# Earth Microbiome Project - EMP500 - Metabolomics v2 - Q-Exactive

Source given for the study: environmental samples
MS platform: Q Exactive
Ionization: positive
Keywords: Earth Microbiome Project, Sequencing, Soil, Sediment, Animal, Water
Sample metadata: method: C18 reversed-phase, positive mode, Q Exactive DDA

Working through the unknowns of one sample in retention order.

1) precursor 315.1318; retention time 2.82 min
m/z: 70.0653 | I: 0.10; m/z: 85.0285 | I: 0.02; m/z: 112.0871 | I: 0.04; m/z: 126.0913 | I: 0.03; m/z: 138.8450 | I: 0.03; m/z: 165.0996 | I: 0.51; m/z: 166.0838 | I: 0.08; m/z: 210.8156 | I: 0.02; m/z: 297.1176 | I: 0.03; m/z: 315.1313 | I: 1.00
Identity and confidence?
C15H20N2NaO4+; most likely C15H20N2O4 as [M+Na]+. No structure assigned. This ion alone may not settle the call. Estimated probability 0.81.

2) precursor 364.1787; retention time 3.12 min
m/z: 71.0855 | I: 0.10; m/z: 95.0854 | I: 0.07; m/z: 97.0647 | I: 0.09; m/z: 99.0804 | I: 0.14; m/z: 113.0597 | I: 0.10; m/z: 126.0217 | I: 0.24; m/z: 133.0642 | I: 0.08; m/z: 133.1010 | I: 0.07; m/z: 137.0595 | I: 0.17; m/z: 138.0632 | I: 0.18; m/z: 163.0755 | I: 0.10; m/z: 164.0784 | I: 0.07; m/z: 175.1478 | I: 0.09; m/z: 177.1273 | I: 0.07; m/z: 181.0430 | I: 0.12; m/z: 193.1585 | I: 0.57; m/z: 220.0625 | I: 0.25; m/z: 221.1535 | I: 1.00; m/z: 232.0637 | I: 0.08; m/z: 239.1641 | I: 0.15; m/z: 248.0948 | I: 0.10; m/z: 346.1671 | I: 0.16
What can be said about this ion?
C16H30NO6S+; most likely C16H29NO6S as [M+H]+. No structure assigned. Class: Fatty Acyls. Estimated probability 0.89.
Chance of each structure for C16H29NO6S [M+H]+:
  CCCCCC(=O)CCC(=O)CCCCC(=O)NCCS(=O)(=O)O (in silico), p=0.15
  CCCCCC(=O)CCCC(=O)CCCC(=O)NCCS(=O)(=O)O (in silico), p=0.03
  other, p=0.82

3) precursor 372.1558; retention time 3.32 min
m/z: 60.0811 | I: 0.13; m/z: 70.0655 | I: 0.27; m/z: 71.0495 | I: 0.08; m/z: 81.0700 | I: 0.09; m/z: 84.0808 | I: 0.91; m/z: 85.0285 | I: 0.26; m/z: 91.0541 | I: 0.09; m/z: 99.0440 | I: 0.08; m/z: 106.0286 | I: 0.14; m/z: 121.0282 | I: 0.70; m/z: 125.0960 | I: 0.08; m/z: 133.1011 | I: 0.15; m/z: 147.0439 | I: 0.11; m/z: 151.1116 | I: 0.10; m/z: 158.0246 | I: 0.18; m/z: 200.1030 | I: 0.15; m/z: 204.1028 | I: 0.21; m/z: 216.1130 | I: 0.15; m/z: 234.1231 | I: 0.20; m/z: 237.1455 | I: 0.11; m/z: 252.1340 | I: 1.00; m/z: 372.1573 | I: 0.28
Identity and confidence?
Best ion formula, uncertain: C19H22N3O5+. Estimated probability 0.58.
Chance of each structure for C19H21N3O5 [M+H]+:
  O=C(NCCCCC(NC(=O)c1ccccc1O)C(=O)O)c1cccnc1 (in silico), p=0.11
  other, p=0.89

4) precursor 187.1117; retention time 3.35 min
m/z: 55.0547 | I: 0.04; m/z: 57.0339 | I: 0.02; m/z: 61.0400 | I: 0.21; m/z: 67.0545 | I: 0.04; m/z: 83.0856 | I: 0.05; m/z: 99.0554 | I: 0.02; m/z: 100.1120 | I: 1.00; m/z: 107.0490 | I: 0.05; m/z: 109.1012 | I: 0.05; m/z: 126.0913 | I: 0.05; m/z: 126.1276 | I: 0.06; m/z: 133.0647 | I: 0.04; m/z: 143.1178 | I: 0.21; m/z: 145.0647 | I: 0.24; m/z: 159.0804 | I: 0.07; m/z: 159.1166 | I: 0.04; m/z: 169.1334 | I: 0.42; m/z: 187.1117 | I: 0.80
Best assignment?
Ion formula C13H15O+; adduct and structure open. This scan alone may not settle the call.

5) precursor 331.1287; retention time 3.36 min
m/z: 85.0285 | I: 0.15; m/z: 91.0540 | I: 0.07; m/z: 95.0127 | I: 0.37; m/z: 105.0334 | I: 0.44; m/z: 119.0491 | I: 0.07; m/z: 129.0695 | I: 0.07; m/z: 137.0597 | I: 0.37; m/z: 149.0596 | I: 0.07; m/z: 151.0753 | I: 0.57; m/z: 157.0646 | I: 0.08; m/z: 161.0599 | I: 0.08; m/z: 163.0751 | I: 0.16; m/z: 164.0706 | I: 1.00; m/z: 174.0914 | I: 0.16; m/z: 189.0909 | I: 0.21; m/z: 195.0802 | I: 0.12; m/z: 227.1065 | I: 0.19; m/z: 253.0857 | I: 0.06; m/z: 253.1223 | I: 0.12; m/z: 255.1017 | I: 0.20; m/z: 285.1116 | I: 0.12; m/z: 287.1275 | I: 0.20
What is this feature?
C17H19N2O5+; most likely C17H18N2O5 as [M+H]+. No structure assigned. Estimated probability 0.79.

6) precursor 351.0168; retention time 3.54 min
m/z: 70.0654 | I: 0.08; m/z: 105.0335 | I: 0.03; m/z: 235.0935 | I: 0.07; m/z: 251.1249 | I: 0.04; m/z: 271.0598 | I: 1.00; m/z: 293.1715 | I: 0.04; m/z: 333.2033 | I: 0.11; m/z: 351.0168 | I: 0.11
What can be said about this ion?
Formula candidates: C15H11O8S+ 0.20. Mass differences fit SO3 to 271.0598. Small ions: 70.0654 C4H8N+.

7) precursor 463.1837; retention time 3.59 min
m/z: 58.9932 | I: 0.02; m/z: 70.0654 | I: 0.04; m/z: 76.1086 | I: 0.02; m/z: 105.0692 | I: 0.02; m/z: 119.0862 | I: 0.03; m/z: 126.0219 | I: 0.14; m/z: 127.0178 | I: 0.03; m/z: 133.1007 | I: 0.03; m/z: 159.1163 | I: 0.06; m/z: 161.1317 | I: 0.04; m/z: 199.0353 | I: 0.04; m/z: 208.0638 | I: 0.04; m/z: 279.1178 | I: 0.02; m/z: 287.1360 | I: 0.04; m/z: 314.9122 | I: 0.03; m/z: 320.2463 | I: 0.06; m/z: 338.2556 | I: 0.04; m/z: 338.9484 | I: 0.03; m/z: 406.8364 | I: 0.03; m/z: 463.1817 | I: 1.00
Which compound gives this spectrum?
Likely Diferuloyl putrescine, COc1cc(C=CC(=O)NCCCCNC(=O)C=Cc2ccc(O)c(OC)c2)ccc1O (C24H28N2O6, [M+Na]+). Class: Cinnamic acids and derivatives. This ion alone may not settle the call. Estimated probability 0.89.

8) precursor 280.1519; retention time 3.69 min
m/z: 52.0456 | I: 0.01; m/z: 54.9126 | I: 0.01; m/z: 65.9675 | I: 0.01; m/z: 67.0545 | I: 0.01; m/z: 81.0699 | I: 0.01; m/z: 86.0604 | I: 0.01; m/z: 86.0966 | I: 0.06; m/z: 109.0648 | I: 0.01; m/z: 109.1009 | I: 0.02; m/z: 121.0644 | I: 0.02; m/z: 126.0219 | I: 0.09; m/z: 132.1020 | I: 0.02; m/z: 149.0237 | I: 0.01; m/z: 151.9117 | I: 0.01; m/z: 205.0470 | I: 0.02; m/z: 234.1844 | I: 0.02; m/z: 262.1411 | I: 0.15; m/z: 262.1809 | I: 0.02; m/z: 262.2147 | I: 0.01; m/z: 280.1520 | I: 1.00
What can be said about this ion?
Best ion formula, uncertain: C13H23NNaO4+. Estimated probability 0.61.

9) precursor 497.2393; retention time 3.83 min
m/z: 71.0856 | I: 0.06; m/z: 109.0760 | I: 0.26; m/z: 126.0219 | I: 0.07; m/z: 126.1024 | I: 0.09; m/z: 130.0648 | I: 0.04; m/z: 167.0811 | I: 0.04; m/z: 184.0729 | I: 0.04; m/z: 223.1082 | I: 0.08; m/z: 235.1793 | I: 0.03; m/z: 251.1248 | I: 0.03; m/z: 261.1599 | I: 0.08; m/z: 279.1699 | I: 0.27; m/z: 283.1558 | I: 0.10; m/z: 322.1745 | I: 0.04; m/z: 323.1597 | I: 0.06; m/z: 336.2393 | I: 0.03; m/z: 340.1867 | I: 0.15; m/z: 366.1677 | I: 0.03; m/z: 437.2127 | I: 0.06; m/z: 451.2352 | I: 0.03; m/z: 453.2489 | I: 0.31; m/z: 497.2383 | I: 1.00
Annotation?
Best ion formula, uncertain: C26H33N4O6+. Estimated probability 0.56.

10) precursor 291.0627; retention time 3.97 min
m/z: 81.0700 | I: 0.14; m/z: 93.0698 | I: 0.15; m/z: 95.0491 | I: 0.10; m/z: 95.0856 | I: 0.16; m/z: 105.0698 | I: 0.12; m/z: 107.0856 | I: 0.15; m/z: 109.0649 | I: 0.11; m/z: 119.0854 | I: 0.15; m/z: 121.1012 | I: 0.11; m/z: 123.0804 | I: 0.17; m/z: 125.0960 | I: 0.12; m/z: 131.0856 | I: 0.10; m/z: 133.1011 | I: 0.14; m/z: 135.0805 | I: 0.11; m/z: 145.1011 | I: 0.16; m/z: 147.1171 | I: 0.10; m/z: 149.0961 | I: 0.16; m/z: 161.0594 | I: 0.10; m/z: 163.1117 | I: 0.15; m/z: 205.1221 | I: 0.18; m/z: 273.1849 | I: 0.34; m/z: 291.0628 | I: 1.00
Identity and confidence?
C13H16KO5+; most likely C13H16O5 as [M+K]+. No structure assigned. This ion alone may not settle the call. Estimated probability 0.71.

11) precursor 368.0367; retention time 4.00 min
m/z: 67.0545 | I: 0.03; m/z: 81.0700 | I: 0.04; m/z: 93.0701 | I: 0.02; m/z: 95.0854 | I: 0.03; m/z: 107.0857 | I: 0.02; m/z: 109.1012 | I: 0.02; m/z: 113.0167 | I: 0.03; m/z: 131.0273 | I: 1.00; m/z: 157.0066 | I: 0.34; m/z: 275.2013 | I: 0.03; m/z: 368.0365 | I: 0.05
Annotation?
Tentatively 5'-hydroxymethyl-5'-desmethylmeloxicam, CN1C(C(=O)Nc2ncc(CO)s2)=C(O)c2ccccc2S1(=O)=O (C14H13N3O5S2, [M+H]+). Estimated probability 0.68.
Chance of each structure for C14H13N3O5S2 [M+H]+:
  5'-hydroxymethyl-5'-desmethylmeloxicam, CN1C(C(=O)Nc2ncc(CO)s2)=C(O)c2ccccc2S1(=O)=O, p=0.68
  Cc1cnc(N(O)C(=O)C2=C(O)c3ccccc3S(=O)(=O)N2C)s1, p=0.04
  other, p=0.28

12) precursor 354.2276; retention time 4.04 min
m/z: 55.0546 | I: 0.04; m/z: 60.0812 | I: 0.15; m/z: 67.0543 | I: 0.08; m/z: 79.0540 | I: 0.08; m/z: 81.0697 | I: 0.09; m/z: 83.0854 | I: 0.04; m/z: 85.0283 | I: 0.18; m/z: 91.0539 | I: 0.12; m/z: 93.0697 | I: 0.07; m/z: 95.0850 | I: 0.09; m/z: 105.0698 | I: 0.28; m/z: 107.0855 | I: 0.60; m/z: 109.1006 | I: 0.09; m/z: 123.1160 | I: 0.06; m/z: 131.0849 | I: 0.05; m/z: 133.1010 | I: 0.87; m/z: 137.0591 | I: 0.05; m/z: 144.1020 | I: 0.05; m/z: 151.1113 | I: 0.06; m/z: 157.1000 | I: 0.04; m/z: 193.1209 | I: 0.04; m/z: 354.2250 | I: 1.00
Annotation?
Formula candidates: C19H32NO5+ 0.83. Small ions: 133.1010 C10H13+, 107.0855 C8H11+, 105.0698 C8H9+.

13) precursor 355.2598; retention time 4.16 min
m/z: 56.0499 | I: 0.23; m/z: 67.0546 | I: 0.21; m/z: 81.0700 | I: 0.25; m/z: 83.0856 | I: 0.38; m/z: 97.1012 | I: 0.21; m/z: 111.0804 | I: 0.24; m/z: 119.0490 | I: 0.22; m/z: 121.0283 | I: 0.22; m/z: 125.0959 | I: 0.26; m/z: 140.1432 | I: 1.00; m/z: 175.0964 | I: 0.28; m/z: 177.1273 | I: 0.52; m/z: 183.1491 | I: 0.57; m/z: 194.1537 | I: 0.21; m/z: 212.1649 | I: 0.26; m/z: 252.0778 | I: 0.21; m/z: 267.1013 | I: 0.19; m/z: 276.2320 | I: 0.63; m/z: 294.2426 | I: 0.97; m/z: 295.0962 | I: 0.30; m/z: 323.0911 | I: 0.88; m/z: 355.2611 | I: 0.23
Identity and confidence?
C19H35N2O4+; most likely C19H34N2O4 as [M+H]+. No structure assigned. This scan alone may not settle the call. Estimated probability 0.70.

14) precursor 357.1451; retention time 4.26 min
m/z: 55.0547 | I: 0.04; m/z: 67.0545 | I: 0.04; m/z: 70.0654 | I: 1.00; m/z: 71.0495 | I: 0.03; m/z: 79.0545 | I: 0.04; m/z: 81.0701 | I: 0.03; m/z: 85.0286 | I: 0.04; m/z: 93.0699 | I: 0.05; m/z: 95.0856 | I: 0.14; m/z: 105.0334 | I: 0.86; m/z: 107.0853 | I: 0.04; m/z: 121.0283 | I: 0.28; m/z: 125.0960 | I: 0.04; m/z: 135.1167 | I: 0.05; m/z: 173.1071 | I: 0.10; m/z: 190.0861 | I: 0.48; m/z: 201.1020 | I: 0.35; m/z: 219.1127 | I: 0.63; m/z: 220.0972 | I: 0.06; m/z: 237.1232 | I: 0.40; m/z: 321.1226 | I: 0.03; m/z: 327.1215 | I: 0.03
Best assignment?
Formula candidates: C19H21N2O5+ 0.19. Small ions: 173.1071 C11H13N2+, 95.0856 C7H11+, 70.0654 C4H8N+. Often a marker: 70.0654 (proline immonium); isomers are possible.

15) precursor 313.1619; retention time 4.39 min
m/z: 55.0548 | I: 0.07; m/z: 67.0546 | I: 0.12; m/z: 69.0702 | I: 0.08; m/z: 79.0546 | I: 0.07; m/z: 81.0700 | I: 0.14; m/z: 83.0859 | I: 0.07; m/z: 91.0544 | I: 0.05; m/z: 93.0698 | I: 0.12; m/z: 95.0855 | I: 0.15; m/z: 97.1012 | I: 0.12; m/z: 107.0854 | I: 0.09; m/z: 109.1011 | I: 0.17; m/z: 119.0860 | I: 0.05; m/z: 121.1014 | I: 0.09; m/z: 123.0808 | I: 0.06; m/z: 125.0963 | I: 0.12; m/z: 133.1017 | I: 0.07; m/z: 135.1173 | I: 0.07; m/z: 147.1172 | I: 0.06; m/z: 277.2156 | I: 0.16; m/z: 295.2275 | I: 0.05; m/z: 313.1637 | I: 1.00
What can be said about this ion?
Best ion formula, uncertain: C14H26NaO6+. This spectrum alone may not be enough to confirm it. Estimated probability 0.74.
